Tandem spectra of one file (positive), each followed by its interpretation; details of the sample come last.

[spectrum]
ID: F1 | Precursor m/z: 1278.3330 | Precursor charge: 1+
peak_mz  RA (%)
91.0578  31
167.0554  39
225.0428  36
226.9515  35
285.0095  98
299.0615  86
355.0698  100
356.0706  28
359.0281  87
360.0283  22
Reads as siloxane background ion. (p = 0.95). Retention 13.4 min.

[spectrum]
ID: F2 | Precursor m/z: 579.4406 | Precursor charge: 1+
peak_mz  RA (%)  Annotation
74.0970  73
95.0862  24  C7H11+
109.1014  16  C8H13+
121.1014  15
135.1165  25  C10H15+
191.1793  100  C14H23+
192.1827  14
329.2465  13
355.2277  36  C23H31O3+
579.4408  88  precursor
Tentative composition C38H59O4+. (p = 0.60). Retention 11.2 min.

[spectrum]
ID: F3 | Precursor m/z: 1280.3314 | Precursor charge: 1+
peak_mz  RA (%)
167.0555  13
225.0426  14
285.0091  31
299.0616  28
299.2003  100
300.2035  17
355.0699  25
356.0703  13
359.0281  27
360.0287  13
Reads as siloxane background ion. (p = 0.95). Retention 11.3 min.

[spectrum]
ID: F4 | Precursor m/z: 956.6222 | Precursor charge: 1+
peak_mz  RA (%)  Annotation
74.0970  100
90.9771  8
158.9640  6
226.9517  6
303.3087  5
387.1690  12  C21H25NO6+•
684.3618  8
685.3676  26
686.3662  8  C34H57NO11P+
753.3493  6
Tentative composition C51H91NO13P+. (p = 0.75). Retention 11.6 min.

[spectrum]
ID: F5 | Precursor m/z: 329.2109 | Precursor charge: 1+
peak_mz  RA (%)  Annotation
147.0808  6  C10H11O+
149.0968  16  C10H13O+
171.0805  9  C12H11O+
187.1118  100  C13H15O+
188.1152  19
213.1276  6  C15H17O+
219.2048  10
227.1434  14  C16H19O+
269.1905  12  C19H25O+ loss of C2H4O2
329.2116  5  precursor
Tentatively methyl 7-oxodehydroabietate, COC(=O)C1(C)CCCC2(C)c3ccc(C(C)C)cc3C(=O)CC12 or a related isomer (C21H28O3, [M+H]+). Likely class: Prenol lipids. (p = 0.50). Retention 15.8 min.
Candidates for C21H28O3 [M+H]+, with the chance of each: methyl 7-oxodehydroabietate, COC(=O)C1(C)CCCC2(C)c3ccc(C(C)C)cc3C(=O)CC12: 0.30 | COC(=O)C1(C)CCCC2(C)c3cc(O)c(C(C)C)cc3C=CC12: 0.10 | C=C(C)c1cc(O)cc2c1CCC1C(C)(C(=O)OC)CCCC21C: 0.08 | something else: 0.52

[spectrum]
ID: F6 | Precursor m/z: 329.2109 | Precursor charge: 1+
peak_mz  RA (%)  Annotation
147.0809  8  C10H11O+
149.0960  28  C10H13O+
171.0805  7  C12H11O+
187.1117  100  C13H15O+
188.1151  18
199.1110  7
213.1273  15  C15H17O+
227.1427  11  C16H19O+
269.1896  12
271.2042  5
Tentatively methyl 7-oxodehydroabietate, COC(=O)C1(C)CCCC2(C)c3ccc(C(C)C)cc3C(=O)CC12 or a related isomer (C21H28O3, [M+H]+). Likely class: Prenol lipids. (p = 0.51). Retention 14.4 min.
Candidates for C21H28O3 [M+H]+, with the chance of each: methyl 7-oxodehydroabietate, COC(=O)C1(C)CCCC2(C)c3ccc(C(C)C)cc3C(=O)CC12: 0.30 | COC(=O)C1(C)CCCC2(C)c3cc(O)c(C(C)C)cc3C=CC12: 0.10 | C=C(C)c1cc(O)cc2c1CCC1C(C)(C(=O)OC)CCCC21C: 0.08 | something else: 0.52

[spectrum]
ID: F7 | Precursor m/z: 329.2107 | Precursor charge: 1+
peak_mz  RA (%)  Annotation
109.1012  5  C8H13+
149.0960  18  C10H13O+
171.0808  7  C12H11O+
187.1116  100  C13H15O+
188.1150  15
199.1117  6  C14H15O+
213.1266  8
227.1420  10
269.1892  10
329.2102  6  precursor
Tentatively methyl 7-oxodehydroabietate, COC(=O)C1(C)CCCC2(C)c3ccc(C(C)C)cc3C(=O)CC12 or a related isomer (C21H28O3, [M+H]+). Likely class: Prenol lipids. (p = 0.51). Retention 15.3 min.
Candidates for C21H28O3 [M+H]+, with the chance of each: methyl 7-oxodehydroabietate, COC(=O)C1(C)CCCC2(C)c3ccc(C(C)C)cc3C(=O)CC12: 0.30 | COC(=O)C1(C)CCCC2(C)c3cc(O)c(C(C)C)cc3C=CC12: 0.10 | C=C(C)c1cc(O)cc2c1CCC1C(C)(C(=O)OC)CCCC21C: 0.08 | something else: 0.52

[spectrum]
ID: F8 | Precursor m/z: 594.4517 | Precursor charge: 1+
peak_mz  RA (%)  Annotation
57.0704  14  C4H9+
74.0970  100  C4H12N+
95.0859  8  C7H11+
107.0858  7  C8H11+
129.9874  9
173.1325  47  C13H17+
185.1323  9  C14H17+
191.1790  10  C14H23+
217.8828  8
217.9095  17
Tentative composition C38H60NO4+. (p = 0.60). Retention 11.1 min.

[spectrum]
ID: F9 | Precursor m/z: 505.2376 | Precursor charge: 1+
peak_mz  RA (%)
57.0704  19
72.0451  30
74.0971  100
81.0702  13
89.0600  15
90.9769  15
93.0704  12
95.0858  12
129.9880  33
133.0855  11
Low-mass fragments fit 95.0858 C7H11+, 93.0704 C7H9+, 89.0600 C4H9O2+, 81.0702 C6H9+, 74.0971 C4H12N+, 57.0704 C4H9+. Often a marker: 89.0600 (polyethylene glycol unit); isomers are possible. Retention 11.7 min.

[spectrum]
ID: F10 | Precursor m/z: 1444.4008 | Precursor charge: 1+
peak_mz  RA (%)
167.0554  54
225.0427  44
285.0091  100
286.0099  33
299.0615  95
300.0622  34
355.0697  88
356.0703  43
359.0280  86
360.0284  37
Reads as siloxane background ion. (p = 0.95). Retention 13.0 min.

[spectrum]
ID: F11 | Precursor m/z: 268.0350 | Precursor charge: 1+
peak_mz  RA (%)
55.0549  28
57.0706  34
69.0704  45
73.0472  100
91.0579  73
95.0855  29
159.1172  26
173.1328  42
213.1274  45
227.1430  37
No annotation. Retention 16.0 min.

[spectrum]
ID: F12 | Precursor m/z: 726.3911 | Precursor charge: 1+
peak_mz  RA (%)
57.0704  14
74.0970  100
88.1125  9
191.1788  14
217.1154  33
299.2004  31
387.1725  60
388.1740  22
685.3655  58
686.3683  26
Low-mass fragments fit 88.1125 C5H14N+, 74.0970 C4H12N+, 57.0704 C4H9+. Retention 11.5 min.

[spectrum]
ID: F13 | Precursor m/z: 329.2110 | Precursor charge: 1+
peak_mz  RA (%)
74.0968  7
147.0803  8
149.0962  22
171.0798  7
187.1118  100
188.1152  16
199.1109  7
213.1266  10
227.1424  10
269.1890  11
Low-mass fragments fit 149.0962 C10H13O+, 74.0968 C4H12N+. Ranked ion formulas (unconfirmed): C21H29O3+ (30% of fragment height). Retention 14.0 min.

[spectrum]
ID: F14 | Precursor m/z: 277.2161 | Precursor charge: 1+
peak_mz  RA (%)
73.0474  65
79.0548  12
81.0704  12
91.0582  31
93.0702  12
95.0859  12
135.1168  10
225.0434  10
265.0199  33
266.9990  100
Reads as siloxane background ion. (p = 0.95). Retention 14.4 min.

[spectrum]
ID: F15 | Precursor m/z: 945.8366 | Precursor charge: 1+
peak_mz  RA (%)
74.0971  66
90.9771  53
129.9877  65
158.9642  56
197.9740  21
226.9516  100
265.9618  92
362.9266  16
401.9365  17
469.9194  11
No confident match or formula. Retention 12.1 min.

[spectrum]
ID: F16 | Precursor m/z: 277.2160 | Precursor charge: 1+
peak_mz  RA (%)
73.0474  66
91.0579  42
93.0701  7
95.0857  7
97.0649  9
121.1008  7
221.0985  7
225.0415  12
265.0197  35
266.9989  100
Reads as siloxane background ion. (p = 0.95). Retention 15.3 min.

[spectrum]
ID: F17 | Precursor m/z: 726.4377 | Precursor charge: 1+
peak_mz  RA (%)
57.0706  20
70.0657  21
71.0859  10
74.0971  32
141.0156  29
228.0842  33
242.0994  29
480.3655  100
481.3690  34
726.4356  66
Low-mass fragments fit 74.0971 C4H12N+, 71.0859 C5H11+, 70.0657 C4H8N+. Often a marker: 70.0657 (proline immonium); isomers are possible. Retention 11.9 min.

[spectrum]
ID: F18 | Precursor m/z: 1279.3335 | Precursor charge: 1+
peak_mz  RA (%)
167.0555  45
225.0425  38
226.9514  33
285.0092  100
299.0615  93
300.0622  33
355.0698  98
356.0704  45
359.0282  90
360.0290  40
Reads as siloxane background ion. (p = 0.95). Retention 12.5 min.

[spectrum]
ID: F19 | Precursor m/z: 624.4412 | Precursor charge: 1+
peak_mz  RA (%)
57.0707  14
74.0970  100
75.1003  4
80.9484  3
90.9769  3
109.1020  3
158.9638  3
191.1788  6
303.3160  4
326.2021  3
Low-mass fragments fit 74.0970 C4H12N+. Ranked ion formulas (unconfirmed): C42H58NO3+ (30% of fragment height). Retention 11.3 min.

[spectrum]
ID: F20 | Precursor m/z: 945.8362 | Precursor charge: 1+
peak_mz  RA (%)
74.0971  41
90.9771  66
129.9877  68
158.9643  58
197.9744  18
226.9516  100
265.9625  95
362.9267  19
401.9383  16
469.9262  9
Low-mass fragments fit 74.0971 C4H12N+. Retention 12.7 min.

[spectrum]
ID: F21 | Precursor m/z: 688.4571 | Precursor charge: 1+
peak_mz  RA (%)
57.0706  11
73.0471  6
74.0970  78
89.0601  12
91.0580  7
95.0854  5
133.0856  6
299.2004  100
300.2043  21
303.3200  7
Low-mass fragments fit 89.0601 C4H9O2+, 74.0970 C4H12N+. Ranked ion formulas (unconfirmed): C35H66N3O8S+ (76% of fragment height). Retention 11.2 min.

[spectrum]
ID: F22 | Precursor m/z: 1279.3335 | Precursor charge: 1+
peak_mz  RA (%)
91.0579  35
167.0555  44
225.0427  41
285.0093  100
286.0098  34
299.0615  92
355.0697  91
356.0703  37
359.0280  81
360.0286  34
Reads as siloxane background ion. (p = 0.95). Retention 12.0 min.

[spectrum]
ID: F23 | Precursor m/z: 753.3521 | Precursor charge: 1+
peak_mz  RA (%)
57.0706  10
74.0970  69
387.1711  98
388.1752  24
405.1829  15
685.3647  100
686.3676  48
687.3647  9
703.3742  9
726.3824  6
Low-mass fragments fit 74.0970 C4H12N+. Retention 11.2 min.

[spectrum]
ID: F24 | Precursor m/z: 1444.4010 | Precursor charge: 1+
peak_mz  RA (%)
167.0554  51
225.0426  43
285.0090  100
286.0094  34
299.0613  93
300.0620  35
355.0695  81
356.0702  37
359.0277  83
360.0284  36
Reads as siloxane background ion. (p = 0.95). Retention 11.8 min.

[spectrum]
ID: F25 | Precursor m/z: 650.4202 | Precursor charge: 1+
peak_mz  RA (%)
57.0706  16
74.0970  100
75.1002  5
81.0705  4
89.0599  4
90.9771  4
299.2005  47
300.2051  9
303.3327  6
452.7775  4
Low-mass fragments fit 74.0970 C4H12N+. Ranked ion formulas (unconfirmed): C43H56NO4+ (52% of fragment height). Retention 11.3 min.

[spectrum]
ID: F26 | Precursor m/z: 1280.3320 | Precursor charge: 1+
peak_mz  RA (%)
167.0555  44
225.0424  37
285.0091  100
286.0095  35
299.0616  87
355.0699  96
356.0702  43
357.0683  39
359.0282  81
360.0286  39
Reads as siloxane background ion. (p = 0.95). Retention 12.2 min.

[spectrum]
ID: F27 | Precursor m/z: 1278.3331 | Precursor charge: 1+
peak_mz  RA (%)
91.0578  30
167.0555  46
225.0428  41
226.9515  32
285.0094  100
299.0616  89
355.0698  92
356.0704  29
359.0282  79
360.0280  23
Reads as siloxane background ion. (p = 0.95). Retention 12.7 min.

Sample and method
Source given for the study: environmental samples
Mass spectrometer: Q Exactive HF
Preparation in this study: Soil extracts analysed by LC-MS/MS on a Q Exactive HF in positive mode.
Setting: forest
Material: forest soil
Method: positive mode LC-MS/MS, Q Exactive HF
Project: Tuebingen Forest Soil Meta-Metabolome
Keywords: Soil, Meta-Metabolome
